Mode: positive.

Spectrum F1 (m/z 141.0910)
55.0552=271 "C4H7+"
57.0709=124 "C4H9+"
67.0552=365 "C5H7+"
71.0500=483 "C4H7O+"
71.0864=467 "C5H11+"
81.0707=820 "C6H9+"
83.0863=999 "C6H11+"
85.0291=123 "C4H5O2+"
95.0499=158 "C6H7O+"
95.0862=871 "C7H11+"
99.0811=528 "C6H11O+"
123.0810=314 "C8H11O+"
123.1173=873
141.0914=249 "C8H13O2+ precursor"
-> Ion C8H13O2+, likely [M+H]+ of C8H12O2; structure open. It comes off at 12.9 min.

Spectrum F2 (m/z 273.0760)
95.0497=134 "C6H7O+"
95.0861=70
107.0497=345 "C7H7O+"
113.0602=72
123.0444=999 "C7H7O2+"
123.0808=82
149.1328=82
151.0393=316 "C8H7O3+"
153.0185=109 "C7H5O4+"
179.0342=543 "C9H7O4+"
195.1384=98
227.0706=163 "C14H11O3+"
255.0656=369 "C15H11O4+"
273.0765=651 "C15H13O5+ precursor"
-> Tentatively BIDD:ER0071, O=C1c2c(O)cc(O)cc2OCC1c1ccc(O)cc1 or a related isomer (C15H12O5, [M+H]+). It comes off at 12.8 min.
Structure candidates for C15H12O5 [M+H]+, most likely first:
BIDD:ER0071, O=C1c2c(O)cc(O)cc2OCC1c1ccc(O)cc1 (0.34)
6-Hydroxydihydrodaidzein, O=C1c2cc(O)c(O)cc2OCC1c1ccc(O)cc1 (0.19)
6,7-dihydroxy-3-(4-hydroxyphenyl)-3,4-dihydrochromen-2-one, O=C1Oc2cc(O)c(O)cc2CC1c1ccc(O)cc1 (0.09)
7,8-dihydroxy-3-(4-hydroxyphenyl)-3,4-dihydrochromen-2-one, O=C1Oc2c(ccc(O)c2O)CC1c1ccc(O)cc1 (0.07)
8-Hydroxydihydrodaidzein, O=C1c2ccc(O)c(O)c2OCC1c1ccc(O)cc1 (0.07)
not listed (0.24)

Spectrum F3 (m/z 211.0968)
81.0706=351 "C6H9+"
105.0704=239 "C8H9+"
109.0653=231 "C7H9O+"
119.0859=260 "C9H11+"
123.1172=307 "C9H15+"
135.0807=337 "C9H11O+"
147.1171=999
151.0756=620 "C9H11O2+"
151.1120=247
157.1015=250
165.0913=705 "C10H13O2+"
165.1277=277
175.1121=322
193.0863=849 "C11H13O3+"
-> Ion C11H15O4+, likely [M+H]+ of C11H14O4; structure open. It comes off at 12.8 min.

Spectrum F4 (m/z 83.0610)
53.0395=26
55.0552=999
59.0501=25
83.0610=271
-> Ion C4H7N2+, likely [M+H]+ of C4H6N2; structure open. It comes off at 12.7 min.

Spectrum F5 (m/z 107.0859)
53.0395=25
65.0395=40 "C5H5+"
67.0551=20
77.0395=33
79.0550=999 "C6H7+"
80.0583=21
81.0707=78 "C6H9+"
89.0603=27
91.0550=548 "C7H7+"
95.0498=131
105.0455=58
105.0705=196
107.0861=512 "C8H11+ precursor"
-> Best ion formula, uncertain: C8H11+. It comes off at 12.5 min.

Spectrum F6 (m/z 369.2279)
69.0708=440 "C5H9+"
81.0707=579 "C6H9+"
93.0705=450 "C7H9+"
95.0862=606 "C7H11+"
97.0654=451 "C6H9O+"
107.0860=498 "C8H11+"
109.0654=800 "C7H9O+"
109.1017=683 "C8H13+"
121.1016=677 "C9H13+"
123.0810=504 "C8H11O+"
127.0758=988 "C7H11O2+"
133.1015=440 "C10H13+"
277.2169=999 "C18H29O2+"
351.2361=611
-> Ion C20H33O6+, likely [M+H]+ of C20H32O6; structure open. It comes off at 12.6 min.

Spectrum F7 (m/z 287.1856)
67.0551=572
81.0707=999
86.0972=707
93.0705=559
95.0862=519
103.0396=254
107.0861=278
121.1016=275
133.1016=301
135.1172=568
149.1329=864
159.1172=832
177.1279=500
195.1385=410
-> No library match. Formula: undetermined. Small ions: 149.1329 C11H17+, 135.1172 C10H15+, 121.1016 C9H13+, 107.0861 C8H11+, 103.0396 C4H7O3+, 95.0862 C7H11+, 93.0705 C7H9+, 86.0972 C5H12N+, 81.0707 C6H9+, 67.0551 C5H7+. Commonly read as 86.0972 (leucine or isoleucine immonium), though other structures fit. It comes off at 12.6 min.

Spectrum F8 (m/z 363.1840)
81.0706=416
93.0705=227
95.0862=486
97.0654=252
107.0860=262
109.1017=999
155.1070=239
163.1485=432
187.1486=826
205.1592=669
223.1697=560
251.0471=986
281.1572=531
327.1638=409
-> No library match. Formula: undetermined. Mass differences fit 2 H2O to 327.1638. Small ions: 163.1485 C12H19+, 109.1017 C8H13+, 107.0860 C8H11+, 97.0654 C6H9O+, 95.0862 C7H11+, 93.0705 C7H9+, 81.0706 C6H9+. It comes off at 12.7 min.

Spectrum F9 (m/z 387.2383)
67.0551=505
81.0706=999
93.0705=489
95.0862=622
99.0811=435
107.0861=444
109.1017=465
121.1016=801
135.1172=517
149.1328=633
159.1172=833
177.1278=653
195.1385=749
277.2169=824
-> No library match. Formula: undetermined. Small ions: 159.1172 C12H15+, 149.1328 C11H17+, 135.1172 C10H15+, 121.1016 C9H13+, 109.1017 C8H13+, 107.0861 C8H11+, 99.0811 C6H11O+, 95.0862 C7H11+, 93.0705 C7H9+, 81.0706 C6H9+, 67.0551 C5H7+. It comes off at 12.6 min.

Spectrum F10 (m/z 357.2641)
81.0707=745 "C6H9+"
93.0705=425 "C7H9+"
95.0498=457 "C6H7O+"
95.0861=923 "C7H11+"
107.0861=548 "C8H11+"
109.0654=476 "C7H9O+"
109.1017=707 "C8H13+"
111.0810=355 "C7H11O+"
119.0860=332 "C9H11+"
121.1016=467 "C9H13+"
123.1173=522 "C9H15+"
135.1172=338 "C10H15+"
321.2205=613
339.2327=999
-> Composition C20H37O5+; not identified further. Another ion of the same compound would help confirm this. It comes off at 12.7 min.

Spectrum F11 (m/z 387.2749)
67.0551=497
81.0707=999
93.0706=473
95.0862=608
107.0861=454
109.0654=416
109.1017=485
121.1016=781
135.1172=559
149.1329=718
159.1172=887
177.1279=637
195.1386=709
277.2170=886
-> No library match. Formula: undetermined. Small ions: 159.1172 C12H15+, 149.1329 C11H17+, 135.1172 C10H15+, 121.1016 C9H13+, 109.1017 C8H13+, 109.0654 C7H9O+, 107.0861 C8H11+, 95.0862 C7H11+, 93.0706 C7H9+, 81.0707 C6H9+, 67.0551 C5H7+. It comes off at 12.6 min.

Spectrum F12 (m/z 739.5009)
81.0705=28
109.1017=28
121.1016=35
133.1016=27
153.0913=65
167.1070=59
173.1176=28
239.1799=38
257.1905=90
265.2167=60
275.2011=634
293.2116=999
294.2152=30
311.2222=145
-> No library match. Formula candidates: C41H71O11+ 0.71. If right, neutral C41H70O11, [M+H]+. Under C41H71O11+: assigned ions: 311.2222 C18H31O4+, 293.2116 C18H29O3+, 275.2011 C18H27O2+, 265.2167 C17H29O2+, 257.1905 C18H25O+, 167.1070 C10H15O2+, 153.0913 C9H13O2+. It comes off at 12.7 min.

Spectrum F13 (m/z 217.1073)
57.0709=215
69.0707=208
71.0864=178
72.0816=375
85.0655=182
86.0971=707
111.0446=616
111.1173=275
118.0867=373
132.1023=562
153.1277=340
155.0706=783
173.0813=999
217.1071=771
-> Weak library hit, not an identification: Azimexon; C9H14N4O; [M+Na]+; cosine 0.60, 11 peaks. Formula candidates: C9H14N4NaO+ 0.16. Mass differences fit C5H8O4 to 85.0655. Small ions: 111.1173 C8H15+, 111.0446 C6H7O2+, 86.0971 C5H12N+, 85.0655 C5H9O+, 72.0816 C4H10N+, 71.0864 C5H11+, 69.0707 C5H9+, 57.0709 C4H9+. Commonly read as 86.0971 (leucine or isoleucine immonium), though other structures fit. It comes off at 12.6 min.

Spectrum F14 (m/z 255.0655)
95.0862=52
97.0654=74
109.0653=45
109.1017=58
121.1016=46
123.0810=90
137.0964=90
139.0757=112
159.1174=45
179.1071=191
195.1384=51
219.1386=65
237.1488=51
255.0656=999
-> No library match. Formula: undetermined. Small ions: 97.0654 C6H9O+. It comes off at 12.8 min.

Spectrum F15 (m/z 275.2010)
81.0706=215 "C6H9+"
91.0549=292 "C7H7+"
95.0862=261 "C7H11+"
105.0704=258 "C8H9+"
119.0860=370 "C9H11+"
131.0859=204 "C10H11+"
133.1016=439 "C10H13+"
137.0601=270 "C8H9O2+"
145.1014=227 "C11H13+"
147.0444=262 "C9H7O2+"
147.1172=340 "C11H15+"
165.0551=441
257.1906=200 "C18H25O+"
275.2013=999 "C18H27O2+ precursor"
-> Composition C18H27O2+; not identified further. Class: Fatty Acyls. It comes off at 12.7 min.

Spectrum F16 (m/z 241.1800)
81.0706=250 "C6H9+"
93.0705=253 "C7H9+"
95.0862=363 "C7H11+"
107.0860=258 "C8H11+"
113.0602=333 "C6H9O2+"
121.1016=609 "C9H13+"
135.1172=320 "C10H15+"
159.1172=336 "C12H15+"
167.1434=362 "C11H19O+"
177.1279=807 "C12H17O+"
177.1641=499 "C13H21+"
187.1487=279 "C14H19+"
195.1385=999 "C12H19O2+"
223.1334=960
-> Ion C14H25O3+, likely [M+H]+ of C14H24O3; structure open. It comes off at 12.5 min.
Structure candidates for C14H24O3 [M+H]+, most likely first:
oxacyclopentadecane-2,11-dione, O=C1CCCCCCCCC(=O)OCCCC1 (0.05)
oxacyclopentadecane-2,5-dione, O=C1CCCCCCCCCCOC(=O)CC1 (0.04)
oxacyclopentadecane-2,13-dione, O=C1CCCCCCCCCCC(=O)OCC1 (0.04)
not listed (0.87)

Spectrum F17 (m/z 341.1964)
81.0706=657 "C6H9+"
93.0706=350 "C7H9+"
95.0862=626 "C7H11+"
97.0655=280 "C6H9O+"
107.0862=417 "C8H11+"
109.0654=388 "C7H9O+"
109.1018=551 "C8H13+"
111.0810=999 "C7H11O+"
121.1016=462 "C9H13+"
123.0809=356 "C8H11O+"
123.1173=309 "C9H15+"
133.1016=267 "C10H13+"
135.1172=319 "C10H15+"
149.1329=274 "C11H17+"
-> Ion C18H29O6+, likely [M+H]+ of C18H28O6; structure open. It comes off at 12.7 min.

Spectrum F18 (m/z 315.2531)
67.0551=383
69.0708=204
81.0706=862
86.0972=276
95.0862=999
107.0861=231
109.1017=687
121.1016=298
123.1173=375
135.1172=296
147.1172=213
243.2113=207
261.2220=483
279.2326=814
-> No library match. Formula: undetermined. Mass differences fit 2 H2O to 279.2326, 3 H2O to 261.2220. Small ions: 123.1173 C9H15+, 109.1017 C8H13+, 107.0861 C8H11+, 95.0862 C7H11+, 86.0972 C5H12N+, 81.0706 C6H9+, 69.0708 C5H9+, 67.0551 C5H7+. Commonly read as 86.0972 (leucine or isoleucine immonium), though other structures fit. It comes off at 12.8 min.

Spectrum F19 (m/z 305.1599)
69.0708=69 "C5H9+"
71.0500=235 "C4H7O+"
81.0707=80 "C6H9+"
95.0862=135 "C7H11+"
97.0654=999 "C6H9O+"
99.0447=129 "C5H7O2+"
109.0653=96 "C7H9O+"
113.0602=213 "C6H9O2+"
123.0809=156 "C8H11O+"
125.0602=290 "C7H9O2+"
155.1070=88 "C9H15O2+"
229.1227=222
230.1261=337
305.1585=128 "C14H25O7+ precursor"
-> Best ion formula, uncertain: C14H25O7+. It comes off at 12.8 min.

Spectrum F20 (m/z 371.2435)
73.0476=216
81.0706=221 "C6H9+"
91.0584=240
95.0862=215 "C7H11+"
107.0861=179 "C8H11+"
109.0654=274 "C7H9O+"
121.1017=180 "C9H13+"
159.1172=174 "C12H15+"
211.1488=312
253.1957=220 "C19H25+"
255.2115=166 "C19H27+"
285.0105=270
335.2390=322
353.2485=999
-> Composition C20H35O6+; not identified further. Another ion of the same compound would help confirm this. It comes off at 12.6 min.

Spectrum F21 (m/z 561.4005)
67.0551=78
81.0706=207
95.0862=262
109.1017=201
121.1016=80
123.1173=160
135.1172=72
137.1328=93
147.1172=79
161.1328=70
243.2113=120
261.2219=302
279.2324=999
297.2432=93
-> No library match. Formula candidates: C30H57O9+ 0.80. If right, neutral C30H56O9, [M+H]+. Under C30H57O9+: peaks explained: 297.2432 C18H33O3+, 279.2324 C18H31O2+, 261.2219 C18H29O+, 243.2113 C18H27+, 161.1328 C12H17+, 147.1172 C11H15+, 137.1328 C10H17+, 135.1172 C10H15+, 123.1173 C9H15+, 121.1016 C9H13+, 109.1017 C8H13+, 95.0862 C7H11+, 81.0706 C6H9+, 67.0551 C5H7+. It comes off at 12.8 min.

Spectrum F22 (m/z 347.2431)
81.0706=181 "C6H9+"
95.0862=181 "C7H11+"
109.1017=155 "C8H13+"
121.1016=175 "C9H13+"
133.1015=142 "C10H13+"
145.1015=100 "C11H13+"
147.1172=113 "C11H15+"
153.0913=125 "C9H13O2+"
167.1070=112 "C10H15O2+"
247.2062=96 "C17H27O+"
257.1906=126 "C18H25O+"
265.2169=127 "C17H29O2+"
275.2011=693 "C18H27O2+"
293.2117=999 "C18H29O3+"
-> Ion C18H35O6+, likely [M+H]+ of C18H34O6; structure open. Class: Fatty Acyls. It comes off at 12.8 min.
Structure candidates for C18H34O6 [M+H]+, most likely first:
Phloionic acid, O=C(O)CCCCCCCC(O)C(O)CCCCCCCC(=O)O (0.30)
not listed (0.70)

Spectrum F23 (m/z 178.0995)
55.0552=94 "C4H7+"
57.0708=67 "C4H9+"
59.0500=64 "C3H7O+"
83.0863=316 "C6H11+"
86.0608=64 "C4H8NO+"
97.1018=445 "C7H13+"
107.0861=96
125.0966=249
133.1014=73
137.0601=98
137.0964=106
142.1231=91 "C8H16NO+"
161.0964=85
178.0999=999 "C8H17ClNO+ precursor"
-> Ion C8H17ClNO+, likely [M+H]+ of C8H16ClNO; structure open. It comes off at 12.7 min.
Structure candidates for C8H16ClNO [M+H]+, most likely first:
8-chlorooctanamide, NC(=O)CCCCCCCCl (0.33)
3-chlorooctanamide, CCCCCC(Cl)CC(N)=O (0.06)
not listed (0.61)

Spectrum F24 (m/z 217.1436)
69.0707=310 "C5H9+"
81.0706=175 "C6H9+"
83.0863=88 "C6H11+"
93.0705=154 "C7H9+"
95.0862=182 "C7H11+"
97.0654=258 "C6H9O+"
107.0861=199 "C8H11+"
111.1173=121 "C8H15+"
135.1171=999 "C10H15+"
153.1276=610 "C10H17O+"
155.0706=128 "C8H11O3+"
163.1120=99 "C11H15O+"
173.0813=129 "C8H13O4+"
217.1436=283 "C11H21O4+ precursor"
-> [M+H]+ of C11H20O4; best candidate, uncertain: Undecanedioic acid, O=C(O)CCCCCCCCCC(=O)O. It comes off at 12.8 min.
Structure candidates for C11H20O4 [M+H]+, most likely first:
Undecanedioic acid, O=C(O)CCCCCCCCCC(=O)O (0.65)
not listed (0.35)

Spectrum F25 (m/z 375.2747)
81.0706=485 "C6H9+"
93.0705=215 "C7H9+"
95.0498=999 "C6H7O+"
95.0862=583 "C7H11+"
107.0861=236 "C8H11+"
109.0653=838 "C7H9O+"
109.1017=411 "C8H13+"
111.0810=228 "C7H11O+"
121.1016=325 "C9H13+"
123.1173=703 "C9H15+"
135.1172=273 "C10H15+"
143.0706=211 "C7H11O3+"
147.1172=223 "C11H15+"
165.0914=345 "C10H13O2+"
-> Ion C20H39O6+, likely [M+H]+ of C20H38O6; structure open. It comes off at 12.6 min.

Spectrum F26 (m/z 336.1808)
69.0708=29
81.0707=29
109.0654=25
120.0813=82 "C8H10N+"
138.0917=30
162.0222=26
165.0914=999 "C10H13O2+"
174.0402=82 "C6H8NO5+"
184.0974=115 "C9H14NO3+"
243.1385=46 "C16H19O2+"
261.1492=160 "C16H21O3+"
272.1657=35
-> Tentatively alpha-CEHC glycine, Cc1c(C)c2c(c(C)c1O)CCC(C)(CCC(=O)NCC(=O)O)O2 or a related isomer (C18H25NO5, [M+H]+). It comes off at 12.6 min.
Structure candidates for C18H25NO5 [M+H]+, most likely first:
alpha-CEHC glycine, Cc1c(C)c2c(c(C)c1O)CCC(C)(CCC(=O)NCC(=O)O)O2 (0.28)
not listed (0.72)

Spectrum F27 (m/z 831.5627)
169.0864=52 "C9H13O3+"
245.1541=51 "C16H21O2+"
253.1955=151 "C19H25+"
255.2111=495 "C19H27+"
283.2426=91 "C21H31+"
311.2378=54 "C22H31O+"
325.2531=114 "C23H33O+"
329.2479=63 "C22H33O2+"
335.2376=121 "C24H31O+"
343.2640=59 "C23H35O2+"
353.2479=829 "C24H33O2+"
371.2584=999 "C24H35O3+"
372.2621=52
389.2693=249 "C24H37O4+"
-> Best ion formula, uncertain: C48H79O11+. Another ion of the same compound would help confirm this. It comes off at 12.6 min.

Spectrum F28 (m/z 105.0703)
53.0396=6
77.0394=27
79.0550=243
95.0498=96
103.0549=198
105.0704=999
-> Composition C8H9+; not identified further. It comes off at 12.6 min.

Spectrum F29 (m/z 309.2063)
81.0707=470 "C6H9+"
93.0705=375 "C7H9+"
95.0862=581 "C7H11+"
107.0861=495 "C8H11+"
109.0653=368 "C7H9O+"
109.1016=338 "C8H13+"
121.1017=368 "C9H13+"
123.0809=793 "C8H11O+"
133.1015=534 "C10H13+"
137.0966=397 "C9H13O+"
164.1073=999
175.1123=407 "C12H15O+"
273.1860=655 "C18H25O2+"
291.1967=696 "C18H27O3+"
-> Composition C18H29O4+; not identified further. It comes off at 12.7 min.

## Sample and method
Species: Mus musculus
Acquired on: Q-Exactive
Study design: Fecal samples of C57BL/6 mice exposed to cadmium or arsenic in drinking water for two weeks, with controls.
Strain: C57BL/6
Medium: drinking water
Method: nanoLC Q-Exactive positive DDA
Time: 2 weeks exposure
Material: feces
Project: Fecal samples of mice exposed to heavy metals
